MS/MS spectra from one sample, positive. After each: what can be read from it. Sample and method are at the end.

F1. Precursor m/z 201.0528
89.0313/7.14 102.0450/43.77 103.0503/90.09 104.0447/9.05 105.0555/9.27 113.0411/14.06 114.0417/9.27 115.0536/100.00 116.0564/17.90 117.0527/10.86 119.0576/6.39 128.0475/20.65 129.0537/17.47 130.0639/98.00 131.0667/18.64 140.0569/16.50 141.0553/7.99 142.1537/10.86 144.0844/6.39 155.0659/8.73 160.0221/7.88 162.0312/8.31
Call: Unassigned. Observed at 14.2 min.

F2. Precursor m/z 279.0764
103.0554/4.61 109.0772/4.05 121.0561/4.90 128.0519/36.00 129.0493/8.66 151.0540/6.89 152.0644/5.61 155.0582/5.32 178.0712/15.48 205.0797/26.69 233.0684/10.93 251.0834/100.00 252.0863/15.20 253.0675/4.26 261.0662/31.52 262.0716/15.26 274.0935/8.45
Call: Neutral losses: H2O to 261.0662, CH2O2 to 233.0684. Observed at 14.9 min.

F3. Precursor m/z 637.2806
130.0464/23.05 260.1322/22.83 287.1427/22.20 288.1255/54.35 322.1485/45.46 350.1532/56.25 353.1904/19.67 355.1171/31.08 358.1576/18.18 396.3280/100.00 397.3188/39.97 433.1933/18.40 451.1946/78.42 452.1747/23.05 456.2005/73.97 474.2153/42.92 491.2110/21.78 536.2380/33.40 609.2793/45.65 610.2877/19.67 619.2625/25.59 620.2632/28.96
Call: Neutral losses: H2O to 619.2625, CO to 609.2793. Observed at 12.9 min.

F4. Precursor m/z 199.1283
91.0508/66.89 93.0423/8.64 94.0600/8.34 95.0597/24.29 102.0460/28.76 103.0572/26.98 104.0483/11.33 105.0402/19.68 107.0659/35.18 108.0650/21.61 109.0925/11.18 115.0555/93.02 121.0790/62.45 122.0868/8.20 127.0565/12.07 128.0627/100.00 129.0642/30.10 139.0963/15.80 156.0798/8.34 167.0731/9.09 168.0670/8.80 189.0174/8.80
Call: Neutral losses: C6H6 to 121.0790, C3H9NO2 to 108.0650. Observed at 15.8 min.

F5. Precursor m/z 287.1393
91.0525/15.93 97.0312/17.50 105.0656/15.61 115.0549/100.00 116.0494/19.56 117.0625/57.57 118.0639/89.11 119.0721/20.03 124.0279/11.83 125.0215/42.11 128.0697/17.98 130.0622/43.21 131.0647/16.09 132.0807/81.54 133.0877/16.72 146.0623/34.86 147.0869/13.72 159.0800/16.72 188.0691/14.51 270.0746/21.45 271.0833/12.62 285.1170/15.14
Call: Tentatively CC(=O)C=C(C)NC(Cc1c[nH]c2ccccc12)C(=O)O (C16H18N2O3, [M+H]+). Confidence 0.69. Observed at 13.0 min.
Possible structures for C16H18N2O3 [M+H]+ (probability): CC(=O)C=C(C)NC(Cc1c[nH]c2ccccc12)C(=O)O (0.69) | something else (0.31)

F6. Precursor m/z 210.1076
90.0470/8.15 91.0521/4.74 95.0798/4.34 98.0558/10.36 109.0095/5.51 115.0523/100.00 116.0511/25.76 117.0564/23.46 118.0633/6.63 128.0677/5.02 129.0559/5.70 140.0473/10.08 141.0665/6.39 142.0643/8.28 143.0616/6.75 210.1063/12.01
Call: Formula candidates: C10H16N3S+ 0.11. Observed at 14.4 min.

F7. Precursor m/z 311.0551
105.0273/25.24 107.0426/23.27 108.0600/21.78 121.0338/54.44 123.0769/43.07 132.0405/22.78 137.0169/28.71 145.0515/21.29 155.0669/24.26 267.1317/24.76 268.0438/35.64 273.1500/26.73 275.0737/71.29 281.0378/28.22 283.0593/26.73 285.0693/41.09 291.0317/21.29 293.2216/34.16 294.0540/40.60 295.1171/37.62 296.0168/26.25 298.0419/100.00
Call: Neutral losses: CO to 283.0593. Ion formula C17H11O6+; adduct and structure open. This ion alone may not settle the call. Some main peaks are unassigned, so the spectrum may be mixed. Observed at 15.0 min.

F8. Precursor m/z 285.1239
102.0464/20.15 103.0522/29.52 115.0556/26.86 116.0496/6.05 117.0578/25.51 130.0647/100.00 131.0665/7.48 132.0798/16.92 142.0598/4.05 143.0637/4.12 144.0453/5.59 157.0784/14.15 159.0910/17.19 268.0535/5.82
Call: Likely formula C16H16N2O3 ([M+H]+, ion C16H17N2O3+). Confidence 0.82. Observed at 13.9 min.

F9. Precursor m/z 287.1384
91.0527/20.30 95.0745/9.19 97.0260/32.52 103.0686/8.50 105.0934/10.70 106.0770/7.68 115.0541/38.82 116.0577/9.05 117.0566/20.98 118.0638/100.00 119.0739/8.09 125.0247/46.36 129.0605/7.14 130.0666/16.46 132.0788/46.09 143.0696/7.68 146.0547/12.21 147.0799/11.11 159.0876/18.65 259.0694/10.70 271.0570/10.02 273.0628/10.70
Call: Peaks explained: 132.0788 C9H10N+, 118.0638 C8H8N+, 115.0541 C9H7+. Ion formula probably C16H19N2O3+. Confidence 0.57. Observed at 13.0 min.
Possible structures for C16H18N2O3 [M+H]+ (probability): CC(=O)C=C(C)NC(Cc1c[nH]c2ccccc12)C(=O)O (0.19) | something else (0.81)

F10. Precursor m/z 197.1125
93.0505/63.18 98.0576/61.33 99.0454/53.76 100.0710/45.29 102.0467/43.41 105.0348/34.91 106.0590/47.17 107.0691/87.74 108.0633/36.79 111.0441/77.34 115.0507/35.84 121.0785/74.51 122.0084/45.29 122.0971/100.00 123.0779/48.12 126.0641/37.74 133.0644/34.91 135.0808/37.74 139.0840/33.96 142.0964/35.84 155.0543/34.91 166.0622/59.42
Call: By mass alone: 122.0971 C8H12N+, 108.0633 C3H10NO3+, 107.0691 C4H11O3+. Observed at 14.0 min.

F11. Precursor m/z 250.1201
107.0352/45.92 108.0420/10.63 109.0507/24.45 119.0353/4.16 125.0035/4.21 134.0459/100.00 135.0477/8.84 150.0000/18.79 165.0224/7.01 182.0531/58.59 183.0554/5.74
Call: Formula candidates: C12H16N3O3+ 0.25. Observed at 13.6 min.

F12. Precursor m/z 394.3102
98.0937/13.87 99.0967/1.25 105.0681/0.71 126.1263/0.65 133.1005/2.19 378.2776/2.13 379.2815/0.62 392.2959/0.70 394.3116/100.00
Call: Fragments: 378.2776 C26H36NO+, 133.1005 C10H13+. Likely formula C27H39NO ([M+H]+, ion C27H40NO+). Observed at 14.9 min.

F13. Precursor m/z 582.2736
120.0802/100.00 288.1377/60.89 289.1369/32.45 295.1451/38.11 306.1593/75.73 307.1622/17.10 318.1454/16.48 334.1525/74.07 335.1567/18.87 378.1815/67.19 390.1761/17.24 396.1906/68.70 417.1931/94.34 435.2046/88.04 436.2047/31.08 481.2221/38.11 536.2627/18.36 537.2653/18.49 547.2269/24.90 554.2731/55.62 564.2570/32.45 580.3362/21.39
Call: Neutral losses: H2O to 564.2570, CO to 554.2731, CH2O2 to 536.2627. Ion formula probably C33H36N5O5+. Confidence 0.79. Observed at 15.6 min.

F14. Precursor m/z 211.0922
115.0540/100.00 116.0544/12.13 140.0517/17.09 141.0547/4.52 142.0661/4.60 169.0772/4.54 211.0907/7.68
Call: Formula candidates: C10H15N2OS+ 0.12. Observed at 16.2 min.

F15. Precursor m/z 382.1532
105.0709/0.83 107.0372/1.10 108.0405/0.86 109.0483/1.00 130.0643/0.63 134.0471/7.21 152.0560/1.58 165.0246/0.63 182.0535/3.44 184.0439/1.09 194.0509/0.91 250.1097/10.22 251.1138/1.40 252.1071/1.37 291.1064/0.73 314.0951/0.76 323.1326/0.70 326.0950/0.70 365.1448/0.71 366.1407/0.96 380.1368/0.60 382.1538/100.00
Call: Neutral losses: C5H8O4 to 250.1097. Likely CSc1nc(NCC=C(C)C)c2ncn(C3OC(CO)C(O)C3O)c2n1 (C16H23N5O4S, [M+H]+). Confidence 0.70. Observed at 13.7 min.
Possible structures for C16H23N5O4S [M+H]+ (probability): CSc1nc(NCC=C(C)C)c2ncn(C3OC(CO)C(O)C3O)c2n1 (0.70) | something else (0.30)

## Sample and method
Species: Bacteria (unidentified marine isolate)
Acquired on: micrOTOF-Q II
Preparation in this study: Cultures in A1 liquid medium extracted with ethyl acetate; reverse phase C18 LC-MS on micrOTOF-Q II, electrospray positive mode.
Material: bacterial culture extract
Insecticidal activity class: C
Extract: ethyl acetate
Method: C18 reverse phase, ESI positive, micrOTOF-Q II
Medium: A1 liquid medium
Study: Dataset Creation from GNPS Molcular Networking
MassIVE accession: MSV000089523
